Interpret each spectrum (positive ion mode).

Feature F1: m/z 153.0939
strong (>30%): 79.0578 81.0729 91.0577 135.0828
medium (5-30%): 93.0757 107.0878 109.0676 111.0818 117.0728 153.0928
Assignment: Precursor loses H2O to 135.0828, 2 H2O to 117.0728, CH2O2 to 107.0878. By mass alone: 111.0818 C7H11O+. Observed at 180 s.

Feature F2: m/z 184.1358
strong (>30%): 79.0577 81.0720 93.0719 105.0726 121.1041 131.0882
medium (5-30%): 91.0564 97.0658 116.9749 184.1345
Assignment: Precursor loses C3H9NO2 to 93.0719. By mass alone: 97.0658 C6H9O+. Observed at 183 s.

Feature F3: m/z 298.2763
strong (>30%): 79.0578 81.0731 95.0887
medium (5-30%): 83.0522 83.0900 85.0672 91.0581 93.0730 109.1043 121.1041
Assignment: Ion formula probably C18H36NO2+. A better scan would help confirm this. Some main peaks are unassigned, so the spectrum may be mixed. Observed at 175 s.

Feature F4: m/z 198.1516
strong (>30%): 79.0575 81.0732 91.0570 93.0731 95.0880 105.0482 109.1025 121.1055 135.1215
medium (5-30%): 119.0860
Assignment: By mass alone: 109.1025 C8H13+. Observed at 178 s.

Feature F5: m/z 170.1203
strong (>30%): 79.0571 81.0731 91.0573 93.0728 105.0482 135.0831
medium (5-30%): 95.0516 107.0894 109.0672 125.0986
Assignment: Precursor loses H2O + NH3 to 135.0831, CH3NO to 125.0986, C3H9NO2 to 79.0571. Observed at 179 s.

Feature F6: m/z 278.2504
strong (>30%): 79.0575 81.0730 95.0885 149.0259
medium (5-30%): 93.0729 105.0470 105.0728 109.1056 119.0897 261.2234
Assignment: The ion is C18H32NO+. Some main peaks are unassigned, so the spectrum may be mixed. Observed at 178 s.

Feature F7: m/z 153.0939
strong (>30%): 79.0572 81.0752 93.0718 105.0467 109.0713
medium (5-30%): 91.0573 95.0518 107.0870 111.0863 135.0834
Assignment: Precursor loses H2O to 135.0834, C2H4O2 to 93.0718. Observed at 183 s.

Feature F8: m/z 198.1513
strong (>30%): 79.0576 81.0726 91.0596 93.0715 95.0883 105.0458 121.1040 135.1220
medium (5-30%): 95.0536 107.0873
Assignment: Precursor loses C3H9NO2 to 107.0873. Observed at 181 s.

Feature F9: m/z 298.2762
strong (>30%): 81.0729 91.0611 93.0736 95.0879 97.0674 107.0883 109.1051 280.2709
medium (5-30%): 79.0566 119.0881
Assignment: Ion formula probably C18H36NO2+. A better scan would help confirm this. Some main peaks are unassigned, so the spectrum may be mixed. Observed at 177 s.

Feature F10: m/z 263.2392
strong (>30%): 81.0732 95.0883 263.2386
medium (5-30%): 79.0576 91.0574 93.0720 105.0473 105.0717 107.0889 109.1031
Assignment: The ion is C18H31O+. Some main peaks are unassigned, so the spectrum may be mixed. Observed at 189 s.

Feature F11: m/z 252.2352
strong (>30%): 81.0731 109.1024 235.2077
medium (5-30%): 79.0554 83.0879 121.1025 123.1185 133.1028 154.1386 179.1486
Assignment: Precursor loses NH3 to 235.2077. By mass alone: 121.1025 C9H13+, 109.1024 C8H13+, 79.0554 C6H7+. Observed at 178 s.

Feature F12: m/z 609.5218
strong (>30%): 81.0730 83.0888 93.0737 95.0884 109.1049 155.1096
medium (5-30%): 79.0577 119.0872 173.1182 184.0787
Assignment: No annotation. Observed at 193 s.

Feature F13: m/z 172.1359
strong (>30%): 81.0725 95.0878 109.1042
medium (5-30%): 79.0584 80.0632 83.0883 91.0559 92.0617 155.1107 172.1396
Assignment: Precursor loses NH3 to 155.1107, C3H9NO2 to 81.0725. Observed at 184 s.

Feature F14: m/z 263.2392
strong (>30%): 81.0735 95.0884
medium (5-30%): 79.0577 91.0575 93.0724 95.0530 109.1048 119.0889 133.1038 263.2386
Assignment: The ion is C18H31O+. A better scan would help confirm this. Some main peaks are unassigned, so the spectrum may be mixed. Observed at 192 s.

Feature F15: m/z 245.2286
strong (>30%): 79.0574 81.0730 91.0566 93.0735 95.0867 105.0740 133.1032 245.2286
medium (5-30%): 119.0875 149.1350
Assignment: By mass alone: 95.0867 C7H11+. Observed at 191 s.

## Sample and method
Organism: Mus musculus
Acquired on: maXis
Study design: Mice were infected with Leishmania major in the footpad, and infected and uninfected footpad tissue was collected to profile host metabolite changes in cutaneous leishmaniasis. Tissue was extracted with aqueous and organic solvents and analysed by untargeted LC-MS/MS.
Run details: material: ear tissue
Project: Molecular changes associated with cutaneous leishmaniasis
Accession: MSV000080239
